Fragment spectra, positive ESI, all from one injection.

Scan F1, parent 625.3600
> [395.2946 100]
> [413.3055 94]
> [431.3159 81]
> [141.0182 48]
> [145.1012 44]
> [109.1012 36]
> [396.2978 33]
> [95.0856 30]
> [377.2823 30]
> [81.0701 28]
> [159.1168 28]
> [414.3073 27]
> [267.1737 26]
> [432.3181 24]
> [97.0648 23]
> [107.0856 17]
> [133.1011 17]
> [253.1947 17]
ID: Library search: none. Formula: undetermined. Fragments with one fitting formula: 159.1168 C12H15+, 145.1012 C11H13+, 133.1011 C10H13+, 109.1012 C8H13+, 107.0856 C8H11+, 95.0856 C7H11+, 81.0701 C6H9+. Retention 2.8 min.

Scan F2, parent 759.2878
> [297.1227 100] C17H17N2O3+
> [583.2556 40] C33H35N4O6+
> [298.1263 16]
> [584.2584 13]
> [299.1382 11] C17H19N2O3+
ID: Likely formula C39H42N4O12 ([M+H]+, ion C39H43N4O12+). Class: Tetrapyrroles and derivatives. Retention 2.9 min.

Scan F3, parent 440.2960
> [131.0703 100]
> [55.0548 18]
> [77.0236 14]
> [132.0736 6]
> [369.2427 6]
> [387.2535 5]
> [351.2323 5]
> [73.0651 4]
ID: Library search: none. Formula: undetermined. Fragments with one fitting formula: 77.0236 C2H5O3+, 55.0548 C4H7+. Retention 2.8 min.

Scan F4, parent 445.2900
> [59.0496 100] C3H7O+
> [125.0961 95] C8H13O+
> [107.0855 61] C8H11+
> [143.1066 58] C8H15O2+
> [99.0441 52] C5H7O2+
> [81.0701 50] C6H9+
> [95.0857 44] C7H11+
> [93.0699 44] C7H9+
> [159.1169 42] C12H15+
> [123.0805 40] C8H11O+
> [109.1012 40] C8H13+
> [145.1013 40] C11H13+
> [255.2099 39] C19H27+
> [235.1692 38] C15H23O2+
> [149.0597 36] C9H9O2+
> [133.1012 36] C10H13+
> [109.0649 34] C7H9O+
> [121.1012 34] C9H13+
ID: Best ion formula, uncertain: C22H41N2O7+. This ion alone may not settle the call. Retention 2.9 min.

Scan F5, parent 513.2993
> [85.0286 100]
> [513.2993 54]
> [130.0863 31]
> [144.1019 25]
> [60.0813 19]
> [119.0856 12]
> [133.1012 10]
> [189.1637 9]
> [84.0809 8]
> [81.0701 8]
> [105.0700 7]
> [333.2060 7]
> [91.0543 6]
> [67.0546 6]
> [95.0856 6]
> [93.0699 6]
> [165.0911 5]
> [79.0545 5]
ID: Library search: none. Tentative formulas, best first: C26H45N2O6S+, score 0.28. Fragments with one fitting formula: 133.1012 C10H13+, 119.0856 C9H11+, 105.0700 C8H9+, 95.0856 C7H11+, 93.0699 C7H9+, 91.0543 C7H7+, 85.0286 C4H5O2+, 84.0809 C5H10N+, 81.0701 C6H9+, 67.0546 C5H7+, 60.0813 C3H10N+. Possible markers: 85.0286 (the acylcarnitine marker). Retention 2.9 min.

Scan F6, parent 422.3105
> [229.1434 100] C12H21O4+
> [269.1744 41]
> [109.1012 31] C8H13+
> [173.1173 27] C9H17O3+
> [67.0546 18] C5H7+
> [81.0701 16] C6H9+
> [155.1067 14] C9H15O2+
> [351.2532 13] C21H35O4+ (loss of H9NO3)
> [230.1468 13]
> [277.2158 13] C18H29O2+
> [149.1326 12] C11H17+
> [93.0699 12] C7H9+
> [177.1273 11] C12H17O+
> [159.1169 11] C12H15+
> [85.0285 9] C4H5O2+
> [227.1280 9] C12H19O4+
> [131.0703 9] C6H11O3+
> [95.0855 8] C7H11+
ID: Probably MG 18:1;O3, C21H40O7, as [M+NH4]+. Retention 2.8 min.

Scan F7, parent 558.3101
> [197.1535 100] C12H21O2+
> [89.0598 90] C4H9O2+
> [177.1122 43] C8H17O4+
> [195.1226 35] C8H19O5+
> [133.0859 35] C6H13O3+
> [153.1274 26] C10H17O+
> [347.2429 21] C18H35O6+
> [135.1167 20] C10H15+
> [171.1381 16] C10H19O2+
> [107.0855 14] C8H11+
> [198.1568 13]
> [95.0855 13] C7H11+
> [109.1013 13] C8H13+
> [125.0960 11] C8H13O+
> [162.1126 10] C7H16NO3+
> [97.0648 10] C6H9O+
> [143.1068 10] C8H15O2+
> [81.0700 10] C6H9+
ID: Best ion formula, uncertain: C24H48NO13+. Retention 2.8 min.

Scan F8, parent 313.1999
> [209.1172 100] C12H17O3+
> [85.0285 97] C4H5O2+
> [125.0961 94] C8H13O+
> [107.0855 49] C8H11+
> [97.1012 22] C7H13+
> [95.0856 20] C7H11+
> [125.0597 18] C7H9O2+
> [295.1887 18] C17H27O4+ (loss of H2O)
> [143.1067 17] C8H15O2+
> [81.0701 17] C6H9+
> [189.1121 15] C9H17O4+
> [210.1207 14]
> [127.1116 14] C8H15O+
> [93.0699 14] C7H9+
> [121.1012 14] C9H13+
> [191.1065 13]
> [163.1119 13] C11H15O+
> [60.0812 13]
ID: Likely formula C17H28O5 ([M+H]+, ion C17H29O5+). Retention 2.8 min.

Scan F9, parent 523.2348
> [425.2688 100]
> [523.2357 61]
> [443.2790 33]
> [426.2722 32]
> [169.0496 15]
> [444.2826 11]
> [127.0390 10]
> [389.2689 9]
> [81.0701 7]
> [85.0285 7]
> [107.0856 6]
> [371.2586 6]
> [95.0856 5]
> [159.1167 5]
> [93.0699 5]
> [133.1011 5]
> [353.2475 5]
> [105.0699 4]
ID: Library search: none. Formula: undetermined. Precursor loses SO3 to 443.2790. Fragments with one fitting formula: 159.1167 C12H15+, 107.0856 C8H11+, 95.0856 C7H11+, 93.0699 C7H9+, 85.0285 C4H5O2+, 81.0701 C6H9+. Retention 2.9 min.

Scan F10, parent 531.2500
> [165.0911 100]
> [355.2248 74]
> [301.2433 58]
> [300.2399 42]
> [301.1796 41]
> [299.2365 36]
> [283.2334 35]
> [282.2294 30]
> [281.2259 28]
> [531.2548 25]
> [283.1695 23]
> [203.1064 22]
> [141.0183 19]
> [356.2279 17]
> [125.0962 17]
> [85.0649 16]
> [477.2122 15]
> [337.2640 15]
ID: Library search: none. Formula: undetermined. Retention 2.9 min.

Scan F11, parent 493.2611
> [157.1013 100] C12H13+
> [133.1012 81] C10H13+
> [253.1949 74] C19H25+
> [395.2947 62]
> [97.0649 60] C6H9O+
> [145.1012 58] C11H13+
> [81.0701 57] C6H9+
> [95.0856 55] C7H11+
> [131.0856 52] C10H11+
> [159.1170 50] C12H15+
> [107.0856 42] C8H11+
> [109.0649 40] C7H9O+
> [109.1012 39] C8H13+
> [147.1169 39] C11H15+
> [121.1012 39] C9H13+
> [211.1483 36] C16H19+
> [351.1628 34]
> [239.1796 33] C18H23+
ID: Best ion formula, uncertain: C30H37O6+. This spectrum alone may not be enough to confirm it. Retention 2.8 min.

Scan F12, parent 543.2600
> [255.2107 100] C19H27+
> [145.1012 30] C11H13+
> [159.1170 22] C12H15+
> [256.2140 20]
> [81.0701 18] C6H9+
> [133.1012 18] C10H13+
> [147.1168 17] C11H15+
> [107.0855 10] C8H11+
> [95.0856 10] C7H11+
> [121.1012 9] C9H13+
> [131.0855 9] C10H11+
> [93.0699 8] C7H9+
> [127.0754 7] C7H11O2+
> [161.1324 7] C12H17+
> [109.0648 7] C7H9O+
> [109.1013 7] C8H13+
> [199.1481 7] C15H19+
> [119.0854 7] C9H11+
ID: Best ion formula, uncertain: C27H43O9S+. Retention 2.9 min.

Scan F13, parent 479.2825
> [479.2827 100] C27H43O5S+ precursor
> [81.0701 88] C6H9+
> [99.0805 86] C6H11O+
> [133.1012 46] C10H13+
> [109.1012 38] C8H13+
> [253.1950 35] C19H25+
> [145.1012 30] C11H13+
> [351.1628 30] C19H27O4S+
> [127.1118 29] C8H15O+
> [255.2106 28] C19H27+
> [159.1170 26] C12H15+
> [157.1013 25] C12H13+
> [381.3158 21] C27H41O+ (loss of H2O4S)
> [147.1168 19] C11H15+
> [95.0855 19] C7H11+
> [69.0702 17] C5H9+
> [121.1012 15] C9H13+
> [283.2414 15] C21H31+
ID: Best ion formula, uncertain: C27H43O5S+. Retention 2.8 min.

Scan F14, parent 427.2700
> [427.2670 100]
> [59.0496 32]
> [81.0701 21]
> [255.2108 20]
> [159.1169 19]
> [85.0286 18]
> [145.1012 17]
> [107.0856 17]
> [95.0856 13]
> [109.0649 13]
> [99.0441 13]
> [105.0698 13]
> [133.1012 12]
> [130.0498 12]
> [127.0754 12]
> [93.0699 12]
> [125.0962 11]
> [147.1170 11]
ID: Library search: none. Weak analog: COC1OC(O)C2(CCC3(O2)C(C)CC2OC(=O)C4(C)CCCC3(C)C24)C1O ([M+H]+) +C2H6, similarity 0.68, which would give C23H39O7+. Tentative formulas, best first: C24H35N4O3+, score 0.08. Fragments with one fitting formula: 159.1169 C12H15+, 147.1170 C11H15+, 145.1012 C11H13+, 133.1012 C10H13+, 130.0498 C5H8NO3+, 107.0856 C8H11+, 105.0698 C8H9+, 95.0856 C7H11+, 93.0699 C7H9+, 85.0286 C4H5O2+, 81.0701 C6H9+, 59.0496 C3H7O+. Retention 2.9 min.

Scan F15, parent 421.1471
> [421.1464 100] C19H26NaO9+ precursor
> [135.1168 53] C10H15+
> [95.0856 34] C7H11+
> [107.0856 26] C8H11+
> [83.0857 19] C6H11+
> [109.1012 19] C8H13+
> [125.0961 18] C8H13O+
> [191.1793 17] C14H23+
> [93.0699 16] C7H9+
> [121.1012 16] C9H13+
> [81.0701 13] C6H9+
> [97.0649 12] C6H9O+
> [123.0805 11] C8H11O+
> [67.0546 11] C5H7+
> [69.0702 11] C5H9+
> [153.1275 11] C10H17O+
> [85.0285 10] C4H5O2+
> [97.1012 10] C7H13+
ID: Best ion formula, uncertain: C19H26NaO9+. This ion alone may not settle the call. Retention 2.9 min.

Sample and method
Source: Homo sapiens
Mass spectrometer: Q Exactive
Extract: ethanol-water (9:1)
Method: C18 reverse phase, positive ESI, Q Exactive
Material: feces
Time: day 14
